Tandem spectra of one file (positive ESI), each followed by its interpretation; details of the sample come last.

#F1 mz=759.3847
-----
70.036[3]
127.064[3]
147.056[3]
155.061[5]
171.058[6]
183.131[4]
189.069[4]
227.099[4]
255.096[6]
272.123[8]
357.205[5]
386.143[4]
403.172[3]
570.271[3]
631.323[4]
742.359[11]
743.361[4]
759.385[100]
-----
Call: Mass differences fit NH3 to 742.359. Formula: undetermined. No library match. It comes off at 141 s.

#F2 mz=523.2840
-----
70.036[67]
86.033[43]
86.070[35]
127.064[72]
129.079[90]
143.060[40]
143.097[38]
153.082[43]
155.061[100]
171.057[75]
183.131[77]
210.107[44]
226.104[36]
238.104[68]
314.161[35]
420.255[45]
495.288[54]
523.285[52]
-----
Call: Mass differences fit CO to 495.288. Small ions: 143.060 C9H7N2+. Formula: undetermined. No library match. It comes off at 143 s.

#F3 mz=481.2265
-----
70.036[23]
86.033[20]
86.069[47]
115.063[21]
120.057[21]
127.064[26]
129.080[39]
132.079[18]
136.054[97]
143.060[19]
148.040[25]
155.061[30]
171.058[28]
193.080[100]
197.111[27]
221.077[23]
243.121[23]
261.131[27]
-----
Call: Small ions: 143.060 C9H7N2+. Formula: undetermined. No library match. It comes off at 146 s.

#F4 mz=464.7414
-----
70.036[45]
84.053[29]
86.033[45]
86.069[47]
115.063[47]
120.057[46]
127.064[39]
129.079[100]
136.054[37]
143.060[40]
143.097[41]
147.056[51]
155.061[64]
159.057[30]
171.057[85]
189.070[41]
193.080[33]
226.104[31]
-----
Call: Small ions: 143.060 C9H7N2+. Formula: undetermined. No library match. It comes off at 148 s.

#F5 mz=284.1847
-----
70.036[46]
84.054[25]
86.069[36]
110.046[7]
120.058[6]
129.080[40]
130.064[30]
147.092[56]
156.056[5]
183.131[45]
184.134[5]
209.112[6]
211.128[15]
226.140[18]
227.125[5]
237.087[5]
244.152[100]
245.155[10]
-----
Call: Small ions: 147.092 C9H11N2+. Formula: undetermined. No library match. It comes off at 154 s.

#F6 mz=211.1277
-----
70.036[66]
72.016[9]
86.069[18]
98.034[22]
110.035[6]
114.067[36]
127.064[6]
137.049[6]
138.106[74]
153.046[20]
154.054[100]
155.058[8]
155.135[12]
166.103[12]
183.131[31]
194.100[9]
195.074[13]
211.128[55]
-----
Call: Mass differences fit CO to 183.131. Formula: undetermined. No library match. It comes off at 160 s.

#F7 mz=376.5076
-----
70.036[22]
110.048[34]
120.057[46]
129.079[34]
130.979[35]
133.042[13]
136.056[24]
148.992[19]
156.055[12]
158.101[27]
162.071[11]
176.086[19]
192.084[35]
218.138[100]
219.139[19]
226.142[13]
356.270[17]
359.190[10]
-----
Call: Reads as inorganic or metal-containing ion. This scan alone may not settle the call. Estimated probability 0.78. It comes off at 237 s.

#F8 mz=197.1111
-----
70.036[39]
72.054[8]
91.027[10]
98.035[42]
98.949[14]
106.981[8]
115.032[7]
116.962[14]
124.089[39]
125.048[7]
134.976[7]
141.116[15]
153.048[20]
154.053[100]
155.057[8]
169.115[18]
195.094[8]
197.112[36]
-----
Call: Formula: undetermined. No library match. It comes off at 238 s.

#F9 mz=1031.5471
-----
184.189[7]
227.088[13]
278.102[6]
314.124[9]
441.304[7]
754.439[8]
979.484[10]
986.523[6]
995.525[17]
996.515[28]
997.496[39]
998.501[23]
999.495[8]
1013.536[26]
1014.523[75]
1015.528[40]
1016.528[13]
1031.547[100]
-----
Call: Mass differences fit H2O to 1013.536, 2 H2O to 995.525. Formula: undetermined. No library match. It comes off at 244 s.

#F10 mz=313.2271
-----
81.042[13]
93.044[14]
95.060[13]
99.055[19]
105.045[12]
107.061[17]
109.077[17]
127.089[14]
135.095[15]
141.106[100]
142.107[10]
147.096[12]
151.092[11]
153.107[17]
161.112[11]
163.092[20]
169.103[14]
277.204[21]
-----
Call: Small ions: 109.077 C6H9N2+, 107.061 C6H7N2+, 105.045 C6H5N2+, 99.055 C4H7N2O+, 93.044 C5H5N2+. Formula: undetermined. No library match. It comes off at 248 s.

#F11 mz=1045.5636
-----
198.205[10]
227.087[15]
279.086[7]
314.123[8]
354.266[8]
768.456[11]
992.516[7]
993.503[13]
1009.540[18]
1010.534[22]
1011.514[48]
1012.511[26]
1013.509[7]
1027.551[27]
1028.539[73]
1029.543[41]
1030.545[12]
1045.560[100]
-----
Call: Mass differences fit H2O to 1027.551, 2 H2O to 1009.540. Formula: undetermined. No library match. It comes off at 254 s.

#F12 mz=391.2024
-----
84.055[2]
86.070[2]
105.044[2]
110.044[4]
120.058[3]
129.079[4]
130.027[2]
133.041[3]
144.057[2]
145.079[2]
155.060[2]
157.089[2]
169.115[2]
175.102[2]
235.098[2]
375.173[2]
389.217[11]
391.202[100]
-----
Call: Small ions: 105.044 C6H5N2+, 84.055 C3H6N3+. Formula: undetermined. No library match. It comes off at 257 s.

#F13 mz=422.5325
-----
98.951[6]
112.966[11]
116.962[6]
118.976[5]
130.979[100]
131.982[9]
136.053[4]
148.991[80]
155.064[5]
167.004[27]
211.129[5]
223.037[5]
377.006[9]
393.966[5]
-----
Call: Reads as inorganic or metal-containing ion. Estimated probability 0.80. It comes off at 268 s.

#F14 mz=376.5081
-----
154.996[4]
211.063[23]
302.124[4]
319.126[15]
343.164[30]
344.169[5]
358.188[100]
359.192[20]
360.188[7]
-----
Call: Reads as inorganic or metal-containing ion. This scan alone may not settle the call. Estimated probability 0.64. It comes off at 274 s.

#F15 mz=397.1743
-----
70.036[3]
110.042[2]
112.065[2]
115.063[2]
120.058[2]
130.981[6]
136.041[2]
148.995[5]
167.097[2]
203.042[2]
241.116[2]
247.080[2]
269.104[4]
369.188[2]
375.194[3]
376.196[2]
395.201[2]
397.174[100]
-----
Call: Best ion formula, uncertain: C20H26N2NaO5+. This scan alone may not settle the call. It comes off at 277 s.

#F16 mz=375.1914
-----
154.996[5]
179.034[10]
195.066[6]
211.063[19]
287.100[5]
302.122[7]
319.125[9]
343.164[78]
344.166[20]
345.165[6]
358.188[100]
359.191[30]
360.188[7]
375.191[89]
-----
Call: Best ion formula, uncertain: C20H27N2O5+. This ion alone may not settle the call. It comes off at 278 s.

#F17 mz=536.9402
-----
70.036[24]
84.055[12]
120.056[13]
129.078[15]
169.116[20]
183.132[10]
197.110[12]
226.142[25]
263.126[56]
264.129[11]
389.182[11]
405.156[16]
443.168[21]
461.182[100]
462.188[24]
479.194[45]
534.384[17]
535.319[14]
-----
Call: Small ions: 84.055 C3H6N3+. Formula: undetermined. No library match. It comes off at 292 s.

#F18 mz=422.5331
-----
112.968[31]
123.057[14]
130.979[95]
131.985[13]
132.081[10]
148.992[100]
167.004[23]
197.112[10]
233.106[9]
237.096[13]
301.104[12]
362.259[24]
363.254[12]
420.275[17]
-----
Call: Reads as inorganic or metal-containing ion. This scan alone may not settle the call. Estimated probability 0.78. It comes off at 325 s.

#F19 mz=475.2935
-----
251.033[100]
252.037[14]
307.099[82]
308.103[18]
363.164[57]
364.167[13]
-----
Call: Best ion formula, uncertain: C26H35N8O+. This ion alone may not settle the call. Much of the strong signal is not assigned to this ion. It comes off at 342 s.

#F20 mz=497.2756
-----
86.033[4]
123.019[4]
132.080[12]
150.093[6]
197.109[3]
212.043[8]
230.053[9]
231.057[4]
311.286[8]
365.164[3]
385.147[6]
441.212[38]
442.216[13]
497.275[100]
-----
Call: Best ion formula, uncertain: C26H34N8NaO+. This scan alone may not settle the call. Estimated probability 0.78. It comes off at 342 s.
Annotated peaks: m/z 497.275 C26H34N8NaO+ precursor; m/z 441.212 C22H26N8NaO+ loss of C4H8; m/z 132.080 C9H10N+

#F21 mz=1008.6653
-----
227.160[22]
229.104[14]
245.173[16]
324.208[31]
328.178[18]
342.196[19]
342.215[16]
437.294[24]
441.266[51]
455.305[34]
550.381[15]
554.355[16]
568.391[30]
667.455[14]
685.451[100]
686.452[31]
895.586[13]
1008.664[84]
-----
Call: Formula: undetermined. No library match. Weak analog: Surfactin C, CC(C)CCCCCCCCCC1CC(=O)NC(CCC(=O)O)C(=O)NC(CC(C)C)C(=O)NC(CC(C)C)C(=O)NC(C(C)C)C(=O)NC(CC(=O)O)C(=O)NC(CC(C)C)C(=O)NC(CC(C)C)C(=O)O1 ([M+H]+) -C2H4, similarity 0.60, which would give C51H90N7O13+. It comes off at 356 s.

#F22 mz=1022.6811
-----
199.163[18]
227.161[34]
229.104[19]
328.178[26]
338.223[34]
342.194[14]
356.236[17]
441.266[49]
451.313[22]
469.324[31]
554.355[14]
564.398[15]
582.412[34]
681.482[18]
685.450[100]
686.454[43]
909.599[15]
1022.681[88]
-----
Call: Formula: undetermined. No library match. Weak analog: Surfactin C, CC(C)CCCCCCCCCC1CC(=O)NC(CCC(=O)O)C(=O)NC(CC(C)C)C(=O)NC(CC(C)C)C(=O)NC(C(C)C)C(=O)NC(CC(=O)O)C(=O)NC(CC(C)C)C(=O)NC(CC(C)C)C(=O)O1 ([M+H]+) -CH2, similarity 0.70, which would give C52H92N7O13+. It comes off at 368 s.

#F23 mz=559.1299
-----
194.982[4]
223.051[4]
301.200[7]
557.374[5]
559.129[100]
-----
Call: Best ion formula, uncertain: C26H25ClN6NaO3S+. This scan alone may not settle the call. It comes off at 373 s.

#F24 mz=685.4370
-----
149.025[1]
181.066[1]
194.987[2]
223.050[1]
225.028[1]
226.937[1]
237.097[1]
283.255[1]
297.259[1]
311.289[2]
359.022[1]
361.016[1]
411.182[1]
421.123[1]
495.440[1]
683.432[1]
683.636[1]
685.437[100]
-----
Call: The ion is C42H63NaO4P+. This ion alone may not settle the call. It comes off at 415 s.

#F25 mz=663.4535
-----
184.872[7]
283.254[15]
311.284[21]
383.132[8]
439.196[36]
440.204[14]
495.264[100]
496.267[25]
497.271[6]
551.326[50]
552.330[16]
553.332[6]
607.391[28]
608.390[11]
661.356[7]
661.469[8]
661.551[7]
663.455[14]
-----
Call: [M+H]+ of C42H63O4P, probably Tris(2,4-di-tert-butylphenyl)phosphate, CC(C)(C)c1ccc(OP(=O)(Oc2ccc(C(C)(C)C)cc2C(C)(C)C)Oc2ccc(C(C)(C)C)cc2C(C)(C)C)c(C(C)(C)C)c1. It comes off at 425 s.

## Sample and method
Organism: Staphylococcus sp.
Mass spectrometer: impact HD
Study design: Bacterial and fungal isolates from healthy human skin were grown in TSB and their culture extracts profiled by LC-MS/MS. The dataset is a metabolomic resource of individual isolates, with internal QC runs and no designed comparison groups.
Medium: TSB
Material: culture extract of skin isolate
Extract: SPE HLB, 100% MeOH elution
Setting: human skin isolate
Project: Human Skin Microbiome Isolates
